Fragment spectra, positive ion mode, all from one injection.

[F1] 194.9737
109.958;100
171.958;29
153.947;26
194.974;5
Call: Likely inorganic or metal-containing ion. (p = 0.80). RT 4.7 min.

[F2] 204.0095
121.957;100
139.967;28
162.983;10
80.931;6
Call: Likely inorganic or metal-containing ion. (p = 0.80). RT 5.5 min.

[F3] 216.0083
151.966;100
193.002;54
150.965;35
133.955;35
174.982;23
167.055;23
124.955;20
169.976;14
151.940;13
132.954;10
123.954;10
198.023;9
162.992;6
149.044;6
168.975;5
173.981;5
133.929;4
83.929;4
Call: Likely inorganic or metal-containing ion. (p = 0.80). RT 5.4 min.

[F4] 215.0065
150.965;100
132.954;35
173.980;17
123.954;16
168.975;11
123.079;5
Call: Likely inorganic or metal-containing ion. (p = 0.80). RT 4.9 min.

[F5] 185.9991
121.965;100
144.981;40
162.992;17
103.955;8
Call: Likely inorganic or metal-containing ion. (p = 0.65). RT 5.5 min.

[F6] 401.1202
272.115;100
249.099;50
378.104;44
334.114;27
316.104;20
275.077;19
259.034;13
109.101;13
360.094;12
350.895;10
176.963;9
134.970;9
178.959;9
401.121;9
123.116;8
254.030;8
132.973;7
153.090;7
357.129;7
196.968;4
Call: Not annotated. RT 5.3 min.

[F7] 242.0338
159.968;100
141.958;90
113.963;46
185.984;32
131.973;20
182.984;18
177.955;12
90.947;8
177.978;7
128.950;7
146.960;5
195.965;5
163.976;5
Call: Likely inorganic or metal-containing ion. (p = 0.80). RT 4.7 min.

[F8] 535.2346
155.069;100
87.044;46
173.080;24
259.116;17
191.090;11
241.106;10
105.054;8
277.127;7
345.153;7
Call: [M+H]+ of C24H38O13, probably CC(O)CC(=O)OC(C)CC(=O)OC(C)CC(=O)OC(C)CC(=O)OC(C)CC(=O)OC(C)CC(=O)O. Class: Carboxylic acids and derivatives. (p = 0.71). RT 5.0 min.
Peak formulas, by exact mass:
  87.044 C4H7O2+
  105.054 C4H9O3+
  155.069 C8H11O3+
  173.080 C8H13O4+
  191.090 C8H15O5+
  241.106 C12H17O5+
  259.116 C12H19O6+
  277.127 C12H21O7+
  345.153 C16H25O8+ loss of C8H14O5
Candidates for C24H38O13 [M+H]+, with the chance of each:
  CC(O)CC(=O)OC(C)CC(=O)OC(C)CC(=O)OC(C)CC(=O)OC(C)CC(=O)OC(C)CC(=O)O 71%
  other 29%

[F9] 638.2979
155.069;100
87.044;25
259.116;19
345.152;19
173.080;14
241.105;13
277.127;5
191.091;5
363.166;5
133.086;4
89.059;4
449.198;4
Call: [M+NH4]+ of C28H44O15, probably CC(O)CC(=O)OC(C)CC(=O)OC(C)CC(=O)OC(C)CC(=O)OC(C)CC(=O)OC(C)CC(=O)OC(C)CC(=O)O. Class: Carboxylic acids and derivatives. (p = 0.75). RT 5.3 min.
Peak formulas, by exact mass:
  87.044 C4H7O2+
  89.059 C4H9O2+
  133.086 C6H13O3+ (piece *C(C)OC(=O)CC(C)O)
  155.069 C8H11O3+
  173.080 C8H13O4+
  191.091 C8H15O5+
  241.105 C12H17O5+
  259.116 C12H19O6+
  277.127 C12H21O7+
  345.152 C16H25O8+
  449.198 C20H33O11+ loss of C8H15NO4
Candidates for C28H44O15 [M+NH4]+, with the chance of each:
  CC(O)CC(=O)OC(C)CC(=O)OC(C)CC(=O)OC(C)CC(=O)OC(C)CC(=O)OC(C)CC(=O)OC(C)CC(=O)O 75%
  other 25%

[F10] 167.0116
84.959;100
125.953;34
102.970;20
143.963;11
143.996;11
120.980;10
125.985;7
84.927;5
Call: Likely inorganic or metal-containing ion. (p = 0.80). RT 5.3 min.

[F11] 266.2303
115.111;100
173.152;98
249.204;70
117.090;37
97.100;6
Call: [M+NH4]+ of C13H28O4, probably Tri(propylene glycol) butyl ether, CCCCOCC(C)OCC(C)OCC(C)O. (p = 0.71). RT 5.1 min.
Peak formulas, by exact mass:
  97.100 C7H13+ loss of C6H19NO4
  115.111 C7H15O+ (piece *C(C)COCCCC)
  117.090 C6H13O2+ (piece *CC(C)OCC(C)O)
  173.152 C10H21O2+ (piece *C(C)COC(C)COCCCC)
  249.204 C13H29O4+ loss of NH3
Candidates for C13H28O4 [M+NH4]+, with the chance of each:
  Tri(propylene glycol) butyl ether, CCCCOCC(C)OCC(C)OCC(C)O 71%
  3-[3-(3-butoxypropoxy)propoxy]propan-1-ol, CCCCOCCCOCCCOCCCO 8%
  other 21%

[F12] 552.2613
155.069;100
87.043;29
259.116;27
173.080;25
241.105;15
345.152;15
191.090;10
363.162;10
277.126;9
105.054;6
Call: [M+NH4]+ of C24H38O13, probably CC(O)CC(=O)OC(C)CC(=O)OC(C)CC(=O)OC(C)CC(=O)OC(C)CC(=O)OC(C)CC(=O)O. (p = 0.76). RT 5.0 min.
Peak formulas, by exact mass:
  87.043 C4H7O2+
  105.054 C4H9O3+
  155.069 C8H11O3+
  173.080 C8H13O4+
  191.090 C8H15O5+
  241.105 C12H17O5+
  259.116 C12H19O6+
  277.126 C12H21O7+
  345.152 C16H25O8+
  363.162 C16H27O9+ loss of C8H15NO4
Candidates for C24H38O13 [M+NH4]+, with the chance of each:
  CC(O)CC(=O)OC(C)CC(=O)OC(C)CC(=O)OC(C)CC(=O)OC(C)CC(=O)OC(C)CC(=O)O 76%
  other 24%

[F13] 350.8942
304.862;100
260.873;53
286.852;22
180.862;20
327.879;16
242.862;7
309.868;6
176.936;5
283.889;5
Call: Likely inorganic or metal-containing ion. (p = 0.80). RT 5.5 min.

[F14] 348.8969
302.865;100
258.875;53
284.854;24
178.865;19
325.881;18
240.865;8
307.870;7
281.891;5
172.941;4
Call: Likely inorganic or metal-containing ion. (p = 0.80). RT 5.4 min.

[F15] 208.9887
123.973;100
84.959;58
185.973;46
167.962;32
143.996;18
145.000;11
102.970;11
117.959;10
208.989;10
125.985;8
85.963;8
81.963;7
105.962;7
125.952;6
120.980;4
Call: Likely inorganic or metal-containing ion. (p = 0.80). RT 5.1 min.

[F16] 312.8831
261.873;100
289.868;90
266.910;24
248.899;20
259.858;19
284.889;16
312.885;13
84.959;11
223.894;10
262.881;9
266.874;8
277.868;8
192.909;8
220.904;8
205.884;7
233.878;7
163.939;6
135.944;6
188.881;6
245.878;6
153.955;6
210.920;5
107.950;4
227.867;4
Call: Likely inorganic or metal-containing ion. (p = 0.80). RT 4.8 min.

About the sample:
Mass spectrometer: Q Exactive
Run type: blank
Project: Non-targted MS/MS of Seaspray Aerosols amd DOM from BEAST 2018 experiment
Keywords: DOM, Seaspray, Aerosol
